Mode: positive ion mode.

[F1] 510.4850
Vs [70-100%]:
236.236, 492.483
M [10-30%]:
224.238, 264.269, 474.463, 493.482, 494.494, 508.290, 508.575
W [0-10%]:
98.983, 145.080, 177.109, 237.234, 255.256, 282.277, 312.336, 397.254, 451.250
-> Best ion formula, uncertain: C32H64NO3+. tR 9.4 min.

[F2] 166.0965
Vs [70-100%]:
166.097 [precursor]
S [30-70%]:
124.086 [C6H10N3+ (C2H2O lost)]
W [0-10%]:
84.041, 125.072, 126.076
-> C8H12N3O+; most likely C8H11N3O as [M+H]+. No structure assigned. Likely class: Organonitrogen compounds. This scan alone may not settle the call. (p = 0.89). tR 9.4 min.

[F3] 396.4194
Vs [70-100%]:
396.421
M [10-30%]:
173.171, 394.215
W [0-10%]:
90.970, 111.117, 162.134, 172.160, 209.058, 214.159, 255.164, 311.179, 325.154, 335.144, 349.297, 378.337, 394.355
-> Best ion formula, uncertain: C26H54NO+. This scan alone may not settle the call. tR 9.4 min.

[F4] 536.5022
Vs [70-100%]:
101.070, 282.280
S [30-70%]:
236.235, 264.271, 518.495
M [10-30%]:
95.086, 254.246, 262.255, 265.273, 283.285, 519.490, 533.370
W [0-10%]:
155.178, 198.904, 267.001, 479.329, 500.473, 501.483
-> Composition C34H66NO3+; not identified further. This scan alone may not settle the call. tR 9.4 min.

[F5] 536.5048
Vs [70-100%]:
518.491 [C34H64NO2+ (H2O lost)]
S [30-70%]:
101.070, 236.236 [C16H30N+], 264.267 [C18H34N+], 282.280
M [10-30%]:
98.983, 254.248 [C16H32NO+], 262.252 [C18H32N+], 263.255, 283.279, 299.305, 519.487, 520.507, 534.559
W [0-10%]:
100.075 [C5H10NO+], 226.137, 237.239, 500.470
-> A weak lead: Cer 34:2;O2, C34H65NO3, [M+H]+. (p = 0.53). tR 9.4 min.

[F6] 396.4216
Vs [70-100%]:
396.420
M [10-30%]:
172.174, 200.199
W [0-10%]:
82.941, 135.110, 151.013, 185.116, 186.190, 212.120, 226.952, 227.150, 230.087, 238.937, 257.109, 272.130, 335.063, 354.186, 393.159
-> Best ion formula, uncertain: C26H54NO+. This scan alone may not settle the call. tR 9.4 min.

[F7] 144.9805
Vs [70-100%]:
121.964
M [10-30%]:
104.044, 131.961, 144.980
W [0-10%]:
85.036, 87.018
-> Best ion formula, uncertain: C2H7ClO3P+. This scan alone may not settle the call. Some main peaks are unassigned, so the spectrum may be mixed. tR 9.5 min.

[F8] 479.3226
Vs [70-100%]:
479.321 [precursor]
S [30-70%]:
98.983
M [10-30%]:
116.993
W [0-10%]:
85.101 [C6H13+], 104.990, 142.947, 167.073, 177.015, 207.097 [C10H16NaO3+], 267.170, 268.177, 285.178, 308.992, 311.134 [C16H20N2NaO3+], 431.354, 432.363, 435.359, 476.365
-> Best ion formula, uncertain: C28H44N2NaO3+. This ion alone may not settle the call. (p = 0.70). tR 9.5 min.

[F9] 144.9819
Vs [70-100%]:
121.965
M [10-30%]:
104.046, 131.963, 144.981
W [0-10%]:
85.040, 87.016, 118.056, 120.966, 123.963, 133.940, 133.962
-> Best ion formula, uncertain: C5H2N2NaS+. This scan alone may not settle the call. Some main peaks are unassigned, so the spectrum may be mixed. tR 9.5 min.

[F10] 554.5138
Vs [70-100%]:
264.269 [C18H34N+], 536.503 [C34H66NO3+ (H2O lost)]
S [30-70%]:
252.269 [C17H34N+], 282.282, 537.506, 538.520
M [10-30%]:
124.087, 256.269, 265.277, 293.218, 300.291, 318.301, 518.507, 539.528
W [0-10%]:
228.235, 301.293, 319.303, 551.305
-> A weak lead: Cer 34:1;O3, C34H67NO4, [M+H]+. This scan alone may not settle the call. (p = 0.69). tR 9.5 min.

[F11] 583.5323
Vs [70-100%]:
283.261 [C18H35O2+]
S [30-70%]:
265.252 [C18H33O+]
M [10-30%]:
97.100 [C7H13+], 153.168, 157.098, 157.128, 193.157 [C13H21O+], 239.117, 265.218, 284.265, 285.262, 299.257 [C18H35O3+], 313.190, 529.511, 580.544
W [0-10%]:
564.526, 581.425, 581.548
-> Composition C36H71O5+; not identified further. This scan alone may not settle the call. (p = 0.92). tR 9.5 min.
Ranked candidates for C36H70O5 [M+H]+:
12-(7-hydroxyoctadecanoyloxy)octadecanoic acid, CCCCCCCCCCCC(O)CCCCCC(=O)OC(CCCCCC)CCCCCCCCCCC(=O)O: 0.17
12-(12-hydroxyoctadecanoyloxy)octadecanoic acid, CCCCCCC(O)CCCCCCCCCCC(=O)OC(CCCCCC)CCCCCCCCCCC(=O)O: 0.14
not listed: 0.69

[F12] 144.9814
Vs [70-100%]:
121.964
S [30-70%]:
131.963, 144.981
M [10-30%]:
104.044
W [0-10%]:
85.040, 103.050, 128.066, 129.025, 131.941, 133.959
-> Best ion formula, uncertain: C2H7ClO3P+. This scan alone may not settle the call. Some main peaks are unassigned, so the spectrum may be mixed. tR 9.5 min.

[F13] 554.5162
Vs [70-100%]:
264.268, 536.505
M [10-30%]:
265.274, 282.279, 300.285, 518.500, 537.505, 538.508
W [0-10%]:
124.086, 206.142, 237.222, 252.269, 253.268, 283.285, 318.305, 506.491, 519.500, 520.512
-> Composition C34H68NO4+; not identified further. This scan alone may not settle the call. tR 9.6 min.

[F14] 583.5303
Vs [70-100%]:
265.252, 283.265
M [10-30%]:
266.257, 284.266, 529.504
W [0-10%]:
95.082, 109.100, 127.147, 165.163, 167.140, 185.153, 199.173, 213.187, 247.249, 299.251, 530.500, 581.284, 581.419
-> Composition C36H71O5+; not identified further. This scan alone may not settle the call. tR 9.6 min.

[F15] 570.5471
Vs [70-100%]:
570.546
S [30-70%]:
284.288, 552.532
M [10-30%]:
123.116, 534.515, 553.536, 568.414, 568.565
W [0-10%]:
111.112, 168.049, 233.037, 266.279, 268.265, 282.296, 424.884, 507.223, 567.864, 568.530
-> Best ion formula, uncertain: C35H72NO4+. tR 9.6 min.

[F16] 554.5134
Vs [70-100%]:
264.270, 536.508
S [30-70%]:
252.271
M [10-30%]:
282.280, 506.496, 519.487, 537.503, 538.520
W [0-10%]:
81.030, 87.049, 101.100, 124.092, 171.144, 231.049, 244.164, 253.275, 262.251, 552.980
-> Composition C34H68NO4+; not identified further. This scan alone may not settle the call. tR 9.6 min.

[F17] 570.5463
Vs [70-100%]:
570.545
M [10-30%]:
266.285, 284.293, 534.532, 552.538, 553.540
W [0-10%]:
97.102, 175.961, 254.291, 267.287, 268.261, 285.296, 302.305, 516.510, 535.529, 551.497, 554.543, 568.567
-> Composition C35H72NO4+; not identified further. This scan alone may not settle the call. tR 9.6 min.

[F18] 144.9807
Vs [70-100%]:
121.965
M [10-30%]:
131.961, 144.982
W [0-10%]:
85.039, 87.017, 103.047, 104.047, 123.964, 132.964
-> Best ion formula, uncertain: C2H7ClO3P+. This scan alone may not settle the call. Some main peaks are unassigned, so the spectrum may be mixed. tR 9.6 min.

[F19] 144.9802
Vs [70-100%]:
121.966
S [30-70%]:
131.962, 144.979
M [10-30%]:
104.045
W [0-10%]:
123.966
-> Best ion formula, uncertain: C2H7ClO3P+. This scan alone may not settle the call. Some main peaks are unassigned, so the spectrum may be mixed. tR 9.6 min.

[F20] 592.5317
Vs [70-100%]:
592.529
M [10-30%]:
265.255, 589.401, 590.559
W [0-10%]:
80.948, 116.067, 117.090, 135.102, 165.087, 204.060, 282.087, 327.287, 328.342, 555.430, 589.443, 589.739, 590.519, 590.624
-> Best ion formula, uncertain: C37H70NO4+. This scan alone may not settle the call. tR 9.6 min.

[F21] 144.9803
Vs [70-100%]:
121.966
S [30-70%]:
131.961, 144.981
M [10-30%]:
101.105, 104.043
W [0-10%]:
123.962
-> Best ion formula, uncertain: C2H7ClO3P+. This scan alone may not settle the call. Some main peaks are unassigned, so the spectrum may be mixed. tR 9.6 min.

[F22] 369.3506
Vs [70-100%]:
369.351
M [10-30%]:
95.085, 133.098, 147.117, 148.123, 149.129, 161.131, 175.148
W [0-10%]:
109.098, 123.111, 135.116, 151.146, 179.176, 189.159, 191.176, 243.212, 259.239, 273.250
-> Composition C27H45+; not identified further. May be an in-source fragment. tR 9.6 min.

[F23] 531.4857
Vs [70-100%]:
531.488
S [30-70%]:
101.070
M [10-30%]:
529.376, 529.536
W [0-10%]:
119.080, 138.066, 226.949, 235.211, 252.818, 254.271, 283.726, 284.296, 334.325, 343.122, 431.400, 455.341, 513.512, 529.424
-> Fragments with one fitting formula: 119.080 C4H11N2O2+, 101.070 C4H9N2O+. tR 9.7 min.

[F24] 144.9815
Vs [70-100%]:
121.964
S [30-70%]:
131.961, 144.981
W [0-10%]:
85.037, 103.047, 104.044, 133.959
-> Likely inorganic or metal-containing ion. (p = 0.80). tR 9.8 min.

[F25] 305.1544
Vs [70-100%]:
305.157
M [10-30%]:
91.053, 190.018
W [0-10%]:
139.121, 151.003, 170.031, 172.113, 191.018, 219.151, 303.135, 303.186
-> Fragments with one fitting formula: 91.053 C7H7+. Possible markers: 91.053 (benzyl or tropylium). tR 9.8 min.

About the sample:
Sample origin: Homo sapiens
MS platform: maXis impact HD
Study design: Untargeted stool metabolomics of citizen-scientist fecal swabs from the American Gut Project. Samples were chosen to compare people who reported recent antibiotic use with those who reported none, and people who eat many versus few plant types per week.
Extract: 90% ethanol-water
Material: stool (fecal swab)
Method: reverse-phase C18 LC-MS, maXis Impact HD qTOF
Project: American Gut Phase 1 - Metabolomics
MassIVE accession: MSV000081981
